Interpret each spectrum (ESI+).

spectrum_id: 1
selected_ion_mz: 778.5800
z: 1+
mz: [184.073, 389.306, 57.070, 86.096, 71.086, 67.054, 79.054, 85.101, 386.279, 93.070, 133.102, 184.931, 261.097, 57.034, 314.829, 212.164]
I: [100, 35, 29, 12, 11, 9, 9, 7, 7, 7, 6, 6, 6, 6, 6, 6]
Fragments with one fitting formula: 86.096 C5H12N+, 79.054 C6H7+, 71.086 C5H11+, 67.054 C5H7+, 57.070 C4H9+. Retention 435 s.

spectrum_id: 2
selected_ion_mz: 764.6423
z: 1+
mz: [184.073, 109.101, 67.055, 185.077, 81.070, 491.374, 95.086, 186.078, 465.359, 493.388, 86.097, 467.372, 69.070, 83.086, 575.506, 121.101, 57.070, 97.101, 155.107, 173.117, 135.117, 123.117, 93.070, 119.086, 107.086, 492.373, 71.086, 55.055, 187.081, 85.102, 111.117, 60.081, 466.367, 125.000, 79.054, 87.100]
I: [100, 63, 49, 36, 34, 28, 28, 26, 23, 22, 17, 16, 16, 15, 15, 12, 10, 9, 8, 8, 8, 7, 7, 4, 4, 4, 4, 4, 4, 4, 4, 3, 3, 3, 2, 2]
Fragments with one fitting formula: 109.101 C8H13+, 95.086 C7H11+, 86.097 C5H12N+, 81.070 C6H9+, 67.055 C5H7+. Retention 561 s.

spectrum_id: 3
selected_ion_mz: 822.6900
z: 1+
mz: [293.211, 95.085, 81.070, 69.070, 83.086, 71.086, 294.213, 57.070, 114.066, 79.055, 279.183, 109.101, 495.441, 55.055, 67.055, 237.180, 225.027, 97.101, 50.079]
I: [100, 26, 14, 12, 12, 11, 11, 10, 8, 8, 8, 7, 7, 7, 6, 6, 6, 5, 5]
Fragments with one fitting formula: 95.085 C7H11+, 83.086 C6H11+, 81.070 C6H9+, 71.086 C5H11+, 69.070 C5H9+. Retention 600 s.

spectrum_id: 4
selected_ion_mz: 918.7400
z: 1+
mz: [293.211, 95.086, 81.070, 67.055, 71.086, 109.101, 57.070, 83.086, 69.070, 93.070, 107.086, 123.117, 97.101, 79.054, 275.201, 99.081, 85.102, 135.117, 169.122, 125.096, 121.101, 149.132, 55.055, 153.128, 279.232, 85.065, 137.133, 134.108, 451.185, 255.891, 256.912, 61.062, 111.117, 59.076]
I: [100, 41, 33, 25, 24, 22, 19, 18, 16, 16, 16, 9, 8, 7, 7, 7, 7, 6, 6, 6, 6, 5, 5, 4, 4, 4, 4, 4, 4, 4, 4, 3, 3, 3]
Best ion formula, uncertain: C55H100NO9+. Retention 567 s.

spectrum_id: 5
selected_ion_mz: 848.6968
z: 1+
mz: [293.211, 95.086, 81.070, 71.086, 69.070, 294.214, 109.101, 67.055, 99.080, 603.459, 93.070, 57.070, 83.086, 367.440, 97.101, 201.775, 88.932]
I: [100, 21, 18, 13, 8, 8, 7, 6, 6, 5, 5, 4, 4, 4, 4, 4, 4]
Fragments with one fitting formula: 109.101 C8H13+, 95.086 C7H11+, 81.070 C6H9+, 71.086 C5H11+, 69.070 C5H9+. Retention 598 s.

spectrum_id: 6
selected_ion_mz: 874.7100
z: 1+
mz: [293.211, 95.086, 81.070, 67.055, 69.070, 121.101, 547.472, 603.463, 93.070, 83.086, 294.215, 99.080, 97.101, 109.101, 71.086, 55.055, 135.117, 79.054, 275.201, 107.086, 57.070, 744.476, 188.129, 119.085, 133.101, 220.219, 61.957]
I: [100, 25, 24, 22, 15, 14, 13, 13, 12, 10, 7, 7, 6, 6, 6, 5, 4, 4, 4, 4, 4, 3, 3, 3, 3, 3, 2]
Best ion formula, uncertain: C53H96NO8+. This spectrum alone may not be enough to confirm it. Retention 605 s.

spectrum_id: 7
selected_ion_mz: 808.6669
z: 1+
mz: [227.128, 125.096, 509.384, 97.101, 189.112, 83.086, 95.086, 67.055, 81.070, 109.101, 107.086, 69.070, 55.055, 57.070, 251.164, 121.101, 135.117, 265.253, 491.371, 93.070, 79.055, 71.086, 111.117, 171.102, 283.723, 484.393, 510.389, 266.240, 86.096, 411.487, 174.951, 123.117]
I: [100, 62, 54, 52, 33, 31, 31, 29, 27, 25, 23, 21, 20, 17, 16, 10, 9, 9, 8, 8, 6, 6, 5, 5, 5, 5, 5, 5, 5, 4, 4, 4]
Best ion formula, uncertain: C48H90NO8+. Retention 582 s.

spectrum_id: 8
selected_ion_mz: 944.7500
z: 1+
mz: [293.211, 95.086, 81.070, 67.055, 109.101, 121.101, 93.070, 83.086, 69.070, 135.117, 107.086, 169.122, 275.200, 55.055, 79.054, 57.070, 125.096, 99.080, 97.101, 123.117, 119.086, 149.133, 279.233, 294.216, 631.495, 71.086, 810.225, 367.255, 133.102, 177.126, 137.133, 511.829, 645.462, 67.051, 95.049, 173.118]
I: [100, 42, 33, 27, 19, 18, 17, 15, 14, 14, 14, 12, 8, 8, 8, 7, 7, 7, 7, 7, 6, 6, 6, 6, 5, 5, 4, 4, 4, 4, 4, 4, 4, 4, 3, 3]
Fragments with one fitting formula: 121.101 C9H13+, 109.101 C8H13+, 95.086 C7H11+, 81.070 C6H9+, 67.055 C5H7+. Retention 573 s.

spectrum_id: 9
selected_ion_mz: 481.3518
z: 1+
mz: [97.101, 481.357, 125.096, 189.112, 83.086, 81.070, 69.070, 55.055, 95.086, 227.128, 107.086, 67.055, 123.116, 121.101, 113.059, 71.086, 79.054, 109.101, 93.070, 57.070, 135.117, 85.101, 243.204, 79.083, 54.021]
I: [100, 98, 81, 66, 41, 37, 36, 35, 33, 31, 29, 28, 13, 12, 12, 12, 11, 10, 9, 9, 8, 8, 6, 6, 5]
Ranked ion formulas (unconfirmed): C28H49O6+ (score 0.88, explains 100%). Top candidate: [M+H]+ of C28H48O6. Fragments with one fitting formula: 125.096 C8H13O+, 97.101 C7H13+, 83.086 C6H11+, 81.070 C6H9+, 69.070 C5H9+. Retention 478 s.

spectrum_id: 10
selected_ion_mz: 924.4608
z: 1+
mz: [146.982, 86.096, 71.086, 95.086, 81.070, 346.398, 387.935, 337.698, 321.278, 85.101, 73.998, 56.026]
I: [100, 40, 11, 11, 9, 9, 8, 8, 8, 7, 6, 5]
Fragments with one fitting formula: 95.086 C7H11+, 86.096 C5H12N+, 85.101 C6H13+, 81.070 C6H9+, 71.086 C5H11+. Possible markers: 86.096 (leucine or isoleucine immonium). Retention 532 s.

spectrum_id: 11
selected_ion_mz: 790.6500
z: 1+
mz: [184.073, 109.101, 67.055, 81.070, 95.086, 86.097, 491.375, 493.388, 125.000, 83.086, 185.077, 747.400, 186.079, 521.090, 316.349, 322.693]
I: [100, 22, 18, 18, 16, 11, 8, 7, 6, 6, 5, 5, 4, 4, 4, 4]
Fragments with one fitting formula: 109.101 C8H13+, 95.086 C7H11+, 86.097 C5H12N+, 81.070 C6H9+, 67.055 C5H7+. Retention 549 s.

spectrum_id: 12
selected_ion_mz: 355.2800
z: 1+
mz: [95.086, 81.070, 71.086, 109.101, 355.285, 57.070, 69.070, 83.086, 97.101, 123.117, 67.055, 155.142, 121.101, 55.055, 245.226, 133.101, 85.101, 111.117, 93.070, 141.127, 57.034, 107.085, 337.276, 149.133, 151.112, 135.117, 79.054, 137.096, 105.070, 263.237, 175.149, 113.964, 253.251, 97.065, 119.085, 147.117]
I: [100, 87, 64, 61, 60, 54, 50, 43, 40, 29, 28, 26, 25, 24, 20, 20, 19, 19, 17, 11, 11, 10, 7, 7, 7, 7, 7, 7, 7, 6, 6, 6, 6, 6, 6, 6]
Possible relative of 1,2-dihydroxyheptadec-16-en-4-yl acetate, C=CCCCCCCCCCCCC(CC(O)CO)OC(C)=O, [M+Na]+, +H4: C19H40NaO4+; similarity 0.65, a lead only. Fragments with one fitting formula: 109.101 C8H13+, 95.086 C7H11+, 81.070 C6H9+, 71.086 C5H11+, 57.070 C4H9+. Retention 403 s.

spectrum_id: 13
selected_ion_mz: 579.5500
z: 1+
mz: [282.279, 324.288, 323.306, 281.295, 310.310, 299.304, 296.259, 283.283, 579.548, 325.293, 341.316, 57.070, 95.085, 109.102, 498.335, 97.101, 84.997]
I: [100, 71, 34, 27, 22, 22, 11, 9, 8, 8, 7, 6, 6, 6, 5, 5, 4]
Fragments with one fitting formula: 109.102 C8H13+, 97.101 C7H13+, 95.085 C7H11+, 57.070 C4H9+. Retention 578 s.

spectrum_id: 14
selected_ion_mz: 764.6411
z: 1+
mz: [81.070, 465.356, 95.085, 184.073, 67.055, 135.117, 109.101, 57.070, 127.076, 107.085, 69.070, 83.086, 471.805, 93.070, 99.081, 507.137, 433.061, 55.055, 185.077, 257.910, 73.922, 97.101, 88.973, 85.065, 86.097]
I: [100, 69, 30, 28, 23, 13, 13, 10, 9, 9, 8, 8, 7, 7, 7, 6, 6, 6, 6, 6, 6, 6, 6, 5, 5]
Fragments with one fitting formula: 135.117 C10H15+, 109.101 C8H13+, 95.085 C7H11+, 81.070 C6H9+, 67.055 C5H7+. Retention 591 s.

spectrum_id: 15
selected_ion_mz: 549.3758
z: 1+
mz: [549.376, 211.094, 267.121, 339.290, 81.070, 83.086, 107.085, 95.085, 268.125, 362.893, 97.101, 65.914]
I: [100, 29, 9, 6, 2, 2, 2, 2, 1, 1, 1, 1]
Best ion formula, uncertain: C30H54NaO7+. Retention 508 s.

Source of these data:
Species: Mus musculus
Instrument: Q Exactive
Preparation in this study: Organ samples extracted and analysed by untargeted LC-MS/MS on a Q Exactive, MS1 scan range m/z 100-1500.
Sex: female
Dataset: ABX 3D Mouse Plates 22-28
